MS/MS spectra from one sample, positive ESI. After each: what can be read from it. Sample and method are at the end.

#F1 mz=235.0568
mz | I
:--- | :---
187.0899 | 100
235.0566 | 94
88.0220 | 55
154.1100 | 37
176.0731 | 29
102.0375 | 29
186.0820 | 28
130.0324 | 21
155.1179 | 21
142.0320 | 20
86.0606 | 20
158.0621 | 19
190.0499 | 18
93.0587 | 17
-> Ranked ion formulas (unconfirmed): C8H15N2O2S2+ (score 0.27, explains 59%). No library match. Eluted at 0.9 min.

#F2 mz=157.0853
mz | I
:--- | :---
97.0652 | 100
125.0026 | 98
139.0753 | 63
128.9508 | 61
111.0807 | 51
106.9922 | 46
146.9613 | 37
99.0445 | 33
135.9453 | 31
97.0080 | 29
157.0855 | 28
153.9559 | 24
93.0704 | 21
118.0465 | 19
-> Neutral losses: H2O to 139.0753, CH2O2 to 111.0807, C2H4O2 to 97.0652, CH2O2 + H2O to 93.0704. Tentative composition C8H13O3+. This scan alone may not settle the call. Eluted at 0.9 min.

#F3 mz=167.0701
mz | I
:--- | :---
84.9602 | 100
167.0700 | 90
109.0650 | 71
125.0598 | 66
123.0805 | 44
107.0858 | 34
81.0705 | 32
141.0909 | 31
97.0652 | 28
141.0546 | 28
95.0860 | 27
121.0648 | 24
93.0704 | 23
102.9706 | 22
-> Neutral losses: C2H2O to 125.0598, CO2 to 123.0805, CH2O2 to 121.0648, C3H2O3 to 81.0705. Fragments: 125.0598 C7H9O2+, 109.0650 C7H9O+. Ion formula C9H11O3+; adduct and structure open. May be an in-source fragment. (p = 1.00). Eluted at 0.9 min.

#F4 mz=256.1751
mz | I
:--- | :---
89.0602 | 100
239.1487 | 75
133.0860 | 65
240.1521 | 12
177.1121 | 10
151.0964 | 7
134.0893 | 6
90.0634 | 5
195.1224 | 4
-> Neutral losses: NH3 to 239.1487. Fragment formulas: 239.1487 C10H23O6+, 177.1121 C8H17O4+, 133.0860 C6H13O3+, 89.0602 C4H9O2+. Likely pentaethylene glycol, OCCOCCOCCOCCOCCO (C10H22O6, [M+NH4]+). (p = 0.90). Eluted at 1.0 min.
Ranked candidates for C10H22O6 [M+NH4]+: 0.90 pentaethylene glycol, OCCOCCOCCOCCOCCO | 0.10 something else

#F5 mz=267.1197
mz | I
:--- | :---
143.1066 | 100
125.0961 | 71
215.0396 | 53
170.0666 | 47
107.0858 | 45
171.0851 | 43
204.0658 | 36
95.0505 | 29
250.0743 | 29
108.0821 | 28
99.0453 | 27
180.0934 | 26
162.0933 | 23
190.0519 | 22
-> Fragments with one fitting formula: 143.1066 C8H15O2+, 125.0961 C8H13O+, 107.0858 C8H11+. No formula scored well. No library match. Eluted at 1.0 min.

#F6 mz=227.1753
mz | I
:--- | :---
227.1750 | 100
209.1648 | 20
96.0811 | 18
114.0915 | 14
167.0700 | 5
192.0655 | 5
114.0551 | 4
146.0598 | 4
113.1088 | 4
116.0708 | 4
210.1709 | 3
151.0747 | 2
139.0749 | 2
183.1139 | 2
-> Neutral losses: H2O to 209.1648. Ion formula C12H23N2O2+; adduct and structure open. This scan alone may not settle the call. (p = 0.97). Eluted at 1.0 min.

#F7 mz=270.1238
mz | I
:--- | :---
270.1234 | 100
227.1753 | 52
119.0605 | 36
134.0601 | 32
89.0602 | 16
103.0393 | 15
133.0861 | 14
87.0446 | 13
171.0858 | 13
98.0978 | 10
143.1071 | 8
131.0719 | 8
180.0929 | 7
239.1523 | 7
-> Tentative composition C15H16N3O2+. This scan alone may not settle the call. Eluted at 1.0 min.

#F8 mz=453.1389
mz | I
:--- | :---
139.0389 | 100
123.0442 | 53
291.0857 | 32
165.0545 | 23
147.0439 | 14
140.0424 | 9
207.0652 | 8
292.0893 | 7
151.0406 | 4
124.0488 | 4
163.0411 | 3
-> Neutral losses: C6H10O5 to 291.0857. Main product ions: 139.0389 C7H7O3+, 123.0442 C7H7O2+. Tentatively Catechin 7-O-glucopyranoside, OCC1OC(Oc2cc(O)c3c(c2)OC(c2ccc(O)c(O)c2)C(O)C3)C(O)C(O)C1O or a related isomer (C21H24O11, [M+H]+). Class: Flavonoids. (p = 0.50). Eluted at 1.0 min.
Ranked candidates for C21H24O11 [M+H]+: 0.50 Catechin 7-O-glucopyranoside, OCC1OC(Oc2cc(O)c3c(c2)OC(c2ccc(O)c(O)c2)C(O)C3)C(O)C(O)C1O | 0.17 Catechin-5-O-glucoside, OCC1OC(Oc2cc(O)cc3c2CC(O)C(c2ccc(O)c(O)c2)O3)C(O)C(O)C1O | 0.07 Catechin 4'-O-glucopyranoside, OCC1OC(Oc2ccc(C3Oc4cc(O)cc(O)c4CC3O)cc2O)C(O)C(O)C1O | 0.05 Catechin 3'-glucoside, OCC1OC(Oc2cc(C3Oc4cc(O)cc(O)c4CC3O)ccc2O)C(O)C(O)C1O | 0.21 something else

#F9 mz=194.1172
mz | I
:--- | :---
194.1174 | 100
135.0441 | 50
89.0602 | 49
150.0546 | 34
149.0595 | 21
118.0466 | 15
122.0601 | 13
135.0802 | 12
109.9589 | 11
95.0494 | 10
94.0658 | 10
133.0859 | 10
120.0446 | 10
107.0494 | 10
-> Neutral losses: C2H7N to 149.0595, C3H9N to 135.0441. Fragments: 150.0546 C8H8NO2+, 149.0595 C9H9O2+, 135.0441 C8H7O2+, 122.0601 C7H8NO+. C11H16NO2+; most likely C11H15NO2 as [M+H]+. No structure assigned. (p = 0.85). Eluted at 1.0 min.
Ranked candidates for C11H15NO2 [M+H]+: 0.12 Isobutamben, CC(C)COC(=O)c1ccc(N)cc1 | 0.88 something else

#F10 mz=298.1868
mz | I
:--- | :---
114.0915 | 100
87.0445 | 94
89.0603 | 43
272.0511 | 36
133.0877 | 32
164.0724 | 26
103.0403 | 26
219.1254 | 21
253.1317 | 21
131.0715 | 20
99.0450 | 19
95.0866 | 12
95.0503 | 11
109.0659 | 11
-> Tentative composition C12H28NO7+. This scan alone may not settle the call. (p = 0.67). Eluted at 1.0 min.

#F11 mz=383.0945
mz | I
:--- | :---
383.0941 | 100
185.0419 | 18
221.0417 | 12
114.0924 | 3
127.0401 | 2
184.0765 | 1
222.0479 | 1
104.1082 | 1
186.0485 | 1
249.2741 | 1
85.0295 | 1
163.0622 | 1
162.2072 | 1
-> Neutral losses: C6H10O5 to 221.0417. Likely Benzoic acid + 1O, 2MeO, O-Hex, COc1cc(C(=O)OC2OC(CO)C(O)C(O)C2O)cc(OC)c1O or a close isomer (C15H20O10, [M+Na]+). (p = 0.82). Eluted at 1.1 min.
Ranked candidates for C15H20O10 [M+Na]+: 0.13 Benzoic acid + 1O, 2MeO, O-Hex, COc1cc(C(=O)OC2OC(CO)C(O)C(O)C2O)cc(OC)c1O | 0.04 Glucosyringic acid, COc1cc(C(=O)O)cc(OC)c1OC1OC(CO)C(O)C(O)C1O | 0.83 something else

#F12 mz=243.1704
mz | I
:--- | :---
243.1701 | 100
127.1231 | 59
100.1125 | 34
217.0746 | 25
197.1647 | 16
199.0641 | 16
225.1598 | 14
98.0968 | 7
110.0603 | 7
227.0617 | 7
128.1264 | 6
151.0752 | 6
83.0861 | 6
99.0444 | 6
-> Neutral losses: H2O to 225.1598, CH2O2 to 197.1647. Fragments: 197.1647 C11H21N2O+, 127.1231 C7H15N2+, 100.1125 C6H14N+. C12H23N2O3+; most likely C12H22N2O3 as [M+H]+. No structure assigned. (p = 0.81). Eluted at 1.1 min.

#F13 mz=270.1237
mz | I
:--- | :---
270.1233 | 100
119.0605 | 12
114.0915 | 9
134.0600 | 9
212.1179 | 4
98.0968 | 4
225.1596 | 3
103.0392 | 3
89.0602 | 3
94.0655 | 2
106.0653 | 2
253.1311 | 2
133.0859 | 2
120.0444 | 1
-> C15H16N3O2+; most likely C15H15N3O2 as [M+H]+. No structure assigned. (p = 0.84). Eluted at 1.1 min.

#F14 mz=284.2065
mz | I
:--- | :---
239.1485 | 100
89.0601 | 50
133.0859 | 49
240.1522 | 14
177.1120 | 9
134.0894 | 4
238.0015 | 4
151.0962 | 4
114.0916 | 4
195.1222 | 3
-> Neutral losses: C2H7N to 239.1485. Fragment formulas: 239.1485 C10H23O6+, 133.0859 C6H13O3+, 89.0601 C4H9O2+. [M+NH4]+ of C12H26O6; best candidate, uncertain: 3,6,9,12,15-Pentaoxaheptadecan-1-ol, CCOCCOCCOCCOCCOCCO. Class: Organooxygen compounds. (p = 0.54). Eluted at 1.1 min.
Ranked candidates for C12H26O6 [M+NH4]+: 0.54 3,6,9,12,15-Pentaoxaheptadecan-1-ol, CCOCCOCCOCCOCCOCCO | 0.46 something else

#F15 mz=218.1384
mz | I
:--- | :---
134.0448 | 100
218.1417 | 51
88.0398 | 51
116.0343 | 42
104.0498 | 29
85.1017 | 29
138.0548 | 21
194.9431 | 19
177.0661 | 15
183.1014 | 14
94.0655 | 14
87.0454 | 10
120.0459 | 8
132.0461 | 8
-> Neutral losses: H2O + NH3 to 183.1014. Fragments with one fitting formula: 116.0343 C4H6NO3+, 88.0398 C3H6NO2+, 85.1017 C6H13+. No formula scored well. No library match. Eluted at 1.1 min.

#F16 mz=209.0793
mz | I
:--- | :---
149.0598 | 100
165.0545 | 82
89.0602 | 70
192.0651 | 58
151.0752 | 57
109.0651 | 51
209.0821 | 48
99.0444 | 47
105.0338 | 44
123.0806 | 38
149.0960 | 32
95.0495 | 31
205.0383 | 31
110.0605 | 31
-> Fragments with one fitting formula: 109.0651 C7H9O+, 99.0444 C5H7O2+, 89.0602 C4H9O2+. No formula scored well. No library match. Eluted at 1.1 min.

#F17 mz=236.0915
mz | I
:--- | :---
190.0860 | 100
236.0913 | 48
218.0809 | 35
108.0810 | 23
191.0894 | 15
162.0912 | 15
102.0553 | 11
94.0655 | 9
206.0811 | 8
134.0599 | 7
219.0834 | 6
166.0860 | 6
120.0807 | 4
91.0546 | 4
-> Neutral losses: H2O to 218.0809, CH2O2 to 190.0860, C2H2O3 to 162.0912. Tentative composition C12H14NO4+. This spectrum alone may not be enough to confirm it. (p = 0.62). Eluted at 1.1 min.
Ranked candidates for C12H13NO4 [M+H]+: 0.16 2-(2-oxopropanoylamino)-3-phenylpropanoic acid, CC(=O)C(=O)NC(Cc1ccccc1)C(=O)O | 0.05 2-[[(2S)-oxirane-2-carbonyl]amino]-3-phenylpropanoic acid, O=C(O)C(Cc1ccccc1)NC(=O)C1CO1 | 0.79 something else

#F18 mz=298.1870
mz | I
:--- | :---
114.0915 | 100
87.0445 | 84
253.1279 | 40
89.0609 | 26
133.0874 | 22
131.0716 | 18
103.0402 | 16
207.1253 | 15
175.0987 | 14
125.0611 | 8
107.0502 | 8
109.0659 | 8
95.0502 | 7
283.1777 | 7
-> Tentative composition C12H28NO7+. This scan alone may not settle the call. (p = 0.77). Eluted at 1.1 min.

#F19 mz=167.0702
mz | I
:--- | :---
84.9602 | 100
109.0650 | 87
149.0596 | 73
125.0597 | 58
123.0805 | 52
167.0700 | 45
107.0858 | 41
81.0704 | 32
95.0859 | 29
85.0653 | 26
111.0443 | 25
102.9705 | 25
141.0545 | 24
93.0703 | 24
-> Neutral losses: H2O to 149.0596, C2H2O to 125.0597, CO2 to 123.0805, C3H2O3 to 81.0704. Main product ions: 149.0596 C9H9O2+, 125.0597 C7H9O2+, 123.0805 C8H11O+, 109.0650 C7H9O+. C9H11O3+; most likely C9H10O3 as [M+H]+. No structure assigned. (p = 0.83). Eluted at 1.1 min.
Ranked candidates for C9H10O3 [M+H]+: 0.06 3-phenyllactic acid, O=C(O)C(O)Cc1ccccc1 | 0.04 3-[5-(hydroxymethyl)furan-2-yl]-2-methylprop-2-enal, CC(C=O)=Cc1ccc(CO)o1 | 0.90 something else

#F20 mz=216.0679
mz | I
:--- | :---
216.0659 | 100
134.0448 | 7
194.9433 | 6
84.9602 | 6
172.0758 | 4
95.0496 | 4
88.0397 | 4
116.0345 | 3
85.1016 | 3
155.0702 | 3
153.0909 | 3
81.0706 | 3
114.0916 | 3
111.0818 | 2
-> Fragments with one fitting formula: 116.0345 C4H6NO3+, 95.0496 C6H7O+, 88.0397 C3H6NO2+. No formula scored well. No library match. Eluted at 1.2 min.

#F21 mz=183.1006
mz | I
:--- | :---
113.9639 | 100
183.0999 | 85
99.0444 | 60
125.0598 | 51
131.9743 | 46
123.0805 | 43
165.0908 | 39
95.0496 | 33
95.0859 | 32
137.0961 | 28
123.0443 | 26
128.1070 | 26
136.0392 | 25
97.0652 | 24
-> Neutral losses: H2O to 165.0908. Ion formula C6H11N6O+; adduct and structure open. Much of the strong signal is not assigned to this ion. Eluted at 1.2 min.

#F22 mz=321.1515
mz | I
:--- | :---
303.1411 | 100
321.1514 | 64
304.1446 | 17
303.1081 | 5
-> Neutral losses: H2O to 303.1411. Ranked ion formulas (unconfirmed): C18H25O3S+ (score 0.11, explains 31%). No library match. Eluted at 1.2 min.

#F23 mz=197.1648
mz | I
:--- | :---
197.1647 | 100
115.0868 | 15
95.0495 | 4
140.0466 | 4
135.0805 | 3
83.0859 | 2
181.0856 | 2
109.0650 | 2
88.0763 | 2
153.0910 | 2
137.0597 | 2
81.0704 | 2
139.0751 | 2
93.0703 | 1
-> C11H21N2O+; most likely C11H20N2O as [M+H]+. No structure assigned. (p = 0.82). Eluted at 1.2 min.

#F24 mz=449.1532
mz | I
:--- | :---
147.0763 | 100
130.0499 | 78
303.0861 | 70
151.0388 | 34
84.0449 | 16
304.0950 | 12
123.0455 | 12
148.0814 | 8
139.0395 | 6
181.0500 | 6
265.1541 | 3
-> C21H25N2O9+; most likely C21H24N2O9 as [M+H]+. No structure assigned. (p = 0.88). Eluted at 1.2 min.
Ranked candidates for C21H24N2O9 [M+H]+: 0.15 NC(=O)CCC(NCc1c(O)cc(O)c2c1OC(c1ccc(O)c(O)c1)C(O)C2)C(=O)O (in silico) | 0.85 something else

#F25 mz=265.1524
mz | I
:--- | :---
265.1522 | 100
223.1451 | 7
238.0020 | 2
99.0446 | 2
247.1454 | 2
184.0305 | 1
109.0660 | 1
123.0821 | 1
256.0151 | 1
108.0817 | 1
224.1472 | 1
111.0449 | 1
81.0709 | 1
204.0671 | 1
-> Tentative composition C12H22N2NaO3+. Another ion of the same compound would help confirm this. (p = 0.81). Eluted at 1.2 min.

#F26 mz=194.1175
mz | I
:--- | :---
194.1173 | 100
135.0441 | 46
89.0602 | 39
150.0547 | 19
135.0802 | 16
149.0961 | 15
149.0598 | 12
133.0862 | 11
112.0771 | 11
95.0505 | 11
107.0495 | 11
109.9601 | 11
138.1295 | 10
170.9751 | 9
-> Neutral losses: CH3NO to 149.0961, C2H7N to 149.0598, C3H9N to 135.0441. Fragments: 150.0547 C8H8NO2+, 149.0961 C10H13O+, 135.0802 C9H11O+, 135.0441 C8H7O2+. C11H16NO2+; most likely C11H15NO2 as [M+H]+. No structure assigned. Eluted at 1.2 min.

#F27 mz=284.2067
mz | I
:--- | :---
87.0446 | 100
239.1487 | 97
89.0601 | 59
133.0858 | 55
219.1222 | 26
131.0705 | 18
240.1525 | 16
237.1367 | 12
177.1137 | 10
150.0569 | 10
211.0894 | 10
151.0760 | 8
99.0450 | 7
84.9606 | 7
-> Neutral losses: C2H7N to 239.1487. Assigned ions: 239.1487 C10H23O6+, 87.0446 C4H7O2+. Tentative composition C12H30NO6+. (p = 0.63). Eluted at 1.2 min.
Ranked candidates for C12H26O6 [M+NH4]+: 0.18 3,6,9,12,15-Pentaoxaheptadecan-1-ol, CCOCCOCCOCCOCCOCCO | 0.03 CCOC(COCCOCCOCCO)OCC (in silico) | 0.79 something else

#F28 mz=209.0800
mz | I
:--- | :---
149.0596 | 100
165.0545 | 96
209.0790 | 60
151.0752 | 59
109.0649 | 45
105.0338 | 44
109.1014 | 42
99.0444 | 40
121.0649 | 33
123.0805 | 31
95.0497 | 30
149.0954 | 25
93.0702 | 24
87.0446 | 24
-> Neutral losses: C2H4O2 to 149.0596, C3H2O3 to 123.0805. Fragments with one fitting formula: 109.1014 C8H13+, 109.0649 C7H9O+, 99.0444 C5H7O2+. Ranked ion formulas (unconfirmed): C11H13O4+ (score 0.88, explains 89%). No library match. Eluted at 1.2 min.

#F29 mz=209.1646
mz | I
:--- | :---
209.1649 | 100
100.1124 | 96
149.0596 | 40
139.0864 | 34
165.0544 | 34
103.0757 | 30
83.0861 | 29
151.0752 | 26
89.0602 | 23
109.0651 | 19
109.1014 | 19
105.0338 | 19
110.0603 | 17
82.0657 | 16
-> Fragments: 139.0864 C7H11N2O+, 109.0651 C7H9O+, 100.1124 C6H14N+, 83.0861 C6H11+. Tentative composition C12H21N2O+. (p = 0.76). Eluted at 1.3 min.

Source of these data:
Study organism: Bike
Mass spectrometer: Q Exactive
Preparation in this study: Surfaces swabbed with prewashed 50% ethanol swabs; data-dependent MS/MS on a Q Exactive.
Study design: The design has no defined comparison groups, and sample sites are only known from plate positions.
Material: swab of bike, helmet or lock surface
Setting: bike and helmet surfaces
Extract: 50% ethanol swab
Project: Wide MS Course Human Habitat Group 1
